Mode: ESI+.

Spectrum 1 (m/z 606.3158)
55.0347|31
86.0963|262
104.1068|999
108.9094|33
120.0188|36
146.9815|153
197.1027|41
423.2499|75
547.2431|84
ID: Tentatively the lipid LPC 22:6;O (C30H50NO8P, [M+Na]+). (p = 0.59). tR 5.0 min.
Peaks:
- 86.0963 C5H12N+
- 104.1068 C5H14NO+
- 146.9815 C2H5NaO4P+
- 547.2431 C27H41NaO8P+ (C3H9N lost)

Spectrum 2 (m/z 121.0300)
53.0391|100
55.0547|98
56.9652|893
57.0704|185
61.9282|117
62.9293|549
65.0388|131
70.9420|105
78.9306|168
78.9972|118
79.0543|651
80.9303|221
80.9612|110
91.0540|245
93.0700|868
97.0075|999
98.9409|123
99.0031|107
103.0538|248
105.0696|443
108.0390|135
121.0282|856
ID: Small ions: 65.0388 C5H5+, 55.0547 C4H7+. No formula scored well. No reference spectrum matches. tR 5.0 min.

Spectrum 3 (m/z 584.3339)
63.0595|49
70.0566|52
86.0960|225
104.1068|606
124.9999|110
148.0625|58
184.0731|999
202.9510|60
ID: Tentatively the lipid LPC 22:6;O (C30H50NO8P, [M+H]+). (p = 0.57). tR 5.0 min.
Peaks:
- 86.0960 C5H12N+
- 104.1068 C5H14NO+
- 124.9999 C2H6O4P+
- 184.0731 C5H15NO4P+

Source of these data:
Species: Mus musculus
Mass spectrometer: Q Exactive
Preparation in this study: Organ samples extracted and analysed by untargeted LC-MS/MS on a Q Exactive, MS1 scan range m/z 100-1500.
Sex: female
Title: ABX 3D Mouse Plates 22-28
Tags: 3DMouse
MassIVE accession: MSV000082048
